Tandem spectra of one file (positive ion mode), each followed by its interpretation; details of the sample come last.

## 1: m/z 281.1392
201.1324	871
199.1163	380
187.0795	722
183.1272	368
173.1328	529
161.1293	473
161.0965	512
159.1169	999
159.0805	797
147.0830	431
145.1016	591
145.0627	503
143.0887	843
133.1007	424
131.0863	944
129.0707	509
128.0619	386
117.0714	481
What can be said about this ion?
Best ion formula, uncertain: C15H21O5+. This scan alone may not settle the call. Much of the strong signal is not assigned to this ion. Retention time: 239 s.

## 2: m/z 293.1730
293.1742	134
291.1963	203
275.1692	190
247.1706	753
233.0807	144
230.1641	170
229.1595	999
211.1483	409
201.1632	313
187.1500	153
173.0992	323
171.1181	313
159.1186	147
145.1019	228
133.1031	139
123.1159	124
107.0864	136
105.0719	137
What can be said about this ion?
Ion C17H25O4+, likely [M+H]+ of C17H24O4; structure open. This scan alone may not settle the call. Retention time: 243 s.
Possible structures for C17H24O4 [M+H]+ (probability): Aquilarabietic acid K, CC1(C(=O)O)CCCC2(C)C3CCC(=O)CC3C(=O)CC12: 0.29; CC1(C(=O)O)CCCC2(C)C1CCC13OC1C(=O)CCC23: 0.04; CC1(C(=O)O)CCCC2(C)C1CCC1=CC(=O)CCC12O: 0.03; not listed: 0.64
Peak formulas, by exact mass: 293.1742 precursor; 247.1706 C16H23O2+ (loss of CH2O2); 229.1595 C16H21O+ (loss of CH2O2 + H2O); 211.1483 C16H19+ (loss of CH6O4); 201.1632 C15H21+ (loss of C2H4O4); 145.1019 C11H13+; 107.0864 C8H11+

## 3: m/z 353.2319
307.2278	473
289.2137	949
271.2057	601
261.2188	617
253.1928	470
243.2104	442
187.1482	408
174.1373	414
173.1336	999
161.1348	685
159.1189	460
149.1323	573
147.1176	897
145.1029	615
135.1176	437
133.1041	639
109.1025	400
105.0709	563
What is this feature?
The ion is C20H33O5+. This scan alone may not settle the call. Retention time: 245 s.

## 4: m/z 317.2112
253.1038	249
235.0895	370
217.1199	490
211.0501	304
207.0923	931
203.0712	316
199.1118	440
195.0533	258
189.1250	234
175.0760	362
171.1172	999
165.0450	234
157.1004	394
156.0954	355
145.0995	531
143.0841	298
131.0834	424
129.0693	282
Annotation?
Best ion formula, uncertain: C20H29O3+. Much of the strong signal is not assigned to this ion. Retention time: 255 s.

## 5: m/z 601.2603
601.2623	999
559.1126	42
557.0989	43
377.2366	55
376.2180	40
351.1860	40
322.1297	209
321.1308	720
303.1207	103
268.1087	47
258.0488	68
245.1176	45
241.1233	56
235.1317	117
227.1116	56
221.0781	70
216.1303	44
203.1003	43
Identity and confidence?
Best ion formula, uncertain: C30H42NaO11+. Likely class: Prenol lipids. Retention time: 267 s.
Peak formulas, by exact mass: 601.2623 precursor; 321.1308 C15H22NaO6+; 303.1207 C15H20NaO5+; 245.1176 C15H17O3+; 241.1233 C16H17O2+; 235.1317 C12H20NaO3+; 227.1116 C8H19O7+; 221.0781 C10H14NaO4+

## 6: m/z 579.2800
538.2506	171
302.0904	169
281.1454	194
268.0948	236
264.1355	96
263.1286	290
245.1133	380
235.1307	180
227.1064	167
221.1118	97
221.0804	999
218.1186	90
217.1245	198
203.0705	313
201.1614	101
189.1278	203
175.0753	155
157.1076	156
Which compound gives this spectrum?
Best ion formula, uncertain: C30H43O11+. Retention time: 268 s.
Possible structures for C30H42O11 [M+H]+ (probability): Divirensol A, CC(C)C1CCC2=C(C(=O)OC2)C1C=C(CO)C(=O)OCC1(O)CCC(C(C)C)C(C=C(CO)C(=O)O)C1C(=O)O: 0.09; Divirensol C, CC(C)C1CCC(O)(COC(=O)C(=CC2C(C(C)C)CCC3(O)COC(=O)C23)CO)C2C(=O)OCC(C(=O)O)=CC12: 0.06; not listed: 0.85
Peak formulas, by exact mass: 268.0948 C13H16O6+•; 263.1286 C15H19O4+; 227.1064 C15H15O2+; 221.0804 C12H13O4+; 203.0705 C12H11O3+; 189.1278 C13H17O+; 175.0753 C11H11O2+

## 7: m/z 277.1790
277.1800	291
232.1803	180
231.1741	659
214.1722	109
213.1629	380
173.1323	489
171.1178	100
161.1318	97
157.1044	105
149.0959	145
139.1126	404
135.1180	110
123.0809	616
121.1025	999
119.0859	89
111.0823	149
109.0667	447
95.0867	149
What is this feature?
The ion is C17H25O3+. Retention time: 270 s.
Peak formulas, by exact mass: 277.1800 precursor; 231.1741 C16H23O+ (loss of CH2O2); 214.1722 C16H22+•; 213.1629 C16H21+ (loss of CH2O2 + H2O); 173.1323 C13H17+; 171.1178 C13H15+; 161.1318 C12H17+; 149.0959 C10H13O+; 139.1126 C9H15O+; 123.0809 C8H11O+; 119.0859 C9H11+

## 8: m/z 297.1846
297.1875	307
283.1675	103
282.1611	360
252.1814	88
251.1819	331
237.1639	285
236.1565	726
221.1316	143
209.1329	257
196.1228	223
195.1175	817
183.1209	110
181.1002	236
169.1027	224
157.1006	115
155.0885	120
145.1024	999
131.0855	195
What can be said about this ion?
The ion is C20H25O2+. This scan alone may not settle the call. Retention time: 271 s.
Peak formulas, by exact mass: 297.1875 precursor; 282.1611 C19H22O2+•; 237.1639 C18H21+ (loss of C2H4O2); 236.1565 C18H20+•; 221.1316 C17H17+ (loss of C3H8O2); 209.1329 C16H17+ (loss of C4H8O2); 195.1175 C15H15+; 157.1006 C12H13+; 131.0855 C10H11+

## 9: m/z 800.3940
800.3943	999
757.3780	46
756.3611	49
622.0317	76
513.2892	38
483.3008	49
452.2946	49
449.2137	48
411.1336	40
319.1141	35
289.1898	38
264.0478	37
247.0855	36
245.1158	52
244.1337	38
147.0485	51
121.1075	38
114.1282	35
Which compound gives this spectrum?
Ion C40H55N7NaO9+, likely [M+Na]+ of C40H55N7O9; structure open. This ion alone may not settle the call. Retention time: 278 s.
Peak formulas, by exact mass: 800.3943 precursor; 756.3611 C39H51N5NaO9+ (loss of CH4N2); 244.1337 C15H18NO2+; 114.1282 C7H16N+

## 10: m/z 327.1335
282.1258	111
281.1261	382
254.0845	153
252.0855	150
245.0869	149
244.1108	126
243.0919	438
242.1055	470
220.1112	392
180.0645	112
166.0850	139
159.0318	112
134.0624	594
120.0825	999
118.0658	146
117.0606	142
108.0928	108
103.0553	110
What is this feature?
Best ion formula, uncertain: C18H19N2O4+. Retention time: 281 s.

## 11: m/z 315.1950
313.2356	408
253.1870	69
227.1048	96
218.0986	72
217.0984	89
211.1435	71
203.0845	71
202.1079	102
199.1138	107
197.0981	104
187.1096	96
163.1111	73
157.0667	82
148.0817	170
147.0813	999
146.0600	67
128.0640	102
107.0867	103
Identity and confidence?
The ion is C20H27O3+. Retention time: 288 s.

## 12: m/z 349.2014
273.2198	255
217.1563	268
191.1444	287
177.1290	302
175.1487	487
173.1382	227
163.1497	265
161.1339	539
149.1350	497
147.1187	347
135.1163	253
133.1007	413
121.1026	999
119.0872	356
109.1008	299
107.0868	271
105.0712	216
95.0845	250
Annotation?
Best ion formula, uncertain: C20H29O5+. Retention time: 292 s.

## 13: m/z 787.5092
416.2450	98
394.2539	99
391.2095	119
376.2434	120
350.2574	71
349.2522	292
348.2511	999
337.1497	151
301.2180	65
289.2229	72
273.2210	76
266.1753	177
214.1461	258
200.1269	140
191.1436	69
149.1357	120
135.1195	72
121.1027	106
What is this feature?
Ion C44H71N2O10+, likely [2M+H]+ of C22H35NO5; structure open. This ion alone may not settle the call. Retention time: 293 s.
Peak formulas, by exact mass: 416.2450 C24H34NO5+; 394.2539 C29H32N+; 391.2095 C17H31N2O8+; 337.1497 C14H25O9+; 301.2180 C20H29O2+; 273.2210 C19H29O+; 266.1753 C15H24NO3+; 214.1461 C14H18N2+•; 191.1436 C13H19O+

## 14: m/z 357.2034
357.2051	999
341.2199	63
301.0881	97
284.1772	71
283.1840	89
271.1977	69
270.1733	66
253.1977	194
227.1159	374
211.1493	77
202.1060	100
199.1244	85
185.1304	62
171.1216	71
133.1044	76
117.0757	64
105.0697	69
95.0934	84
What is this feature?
Best ion formula, uncertain: C20H30NaO4+. This scan alone may not settle the call. Retention time: 301 s.

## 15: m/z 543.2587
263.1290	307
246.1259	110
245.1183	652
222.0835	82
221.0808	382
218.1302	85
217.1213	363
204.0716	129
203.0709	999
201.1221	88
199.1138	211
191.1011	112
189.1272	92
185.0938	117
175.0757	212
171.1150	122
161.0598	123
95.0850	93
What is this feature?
Best ion formula, uncertain: C30H39O9+. Retention time: 315 s.
Possible structures for C30H40O10 [M+H-H2O]+ (probability): aspergilloid A, CC(C)C1CCC2=C(C(=O)OC2)C1C=C(CO)C(=O)OCC1(O)CCC(C(C)C)C2C=C(C(=O)O)COC(=O)C21: 0.06; CC(C)C1CCC(O)(COC(=O)C2=CC3C(C(C)C)CCC4(CO4)C3C(=O)OC2)C2C(=O)OCC(C(=O)O)=CC12: 0.04; not listed: 0.90
Peak formulas, by exact mass: 263.1290 C15H19O4+; 246.1259 C15H18O3+•; 245.1183 C15H17O3+; 221.0808 C12H13O4+; 217.1213 C14H17O2+; 203.0709 C12H11O3+; 189.1272 C13H17O+; 175.0757 C11H11O2+; 161.0598 C10H9O2+; 95.0850 C7H11+

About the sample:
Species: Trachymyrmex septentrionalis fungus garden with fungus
Acquired on: maXis
Run details: material: fungus garden; extract: dichloromethane-methanol 2:1; method: C18 reverse phase, ESI positive, maXis Q-TOF; strain: JKS1884
Title: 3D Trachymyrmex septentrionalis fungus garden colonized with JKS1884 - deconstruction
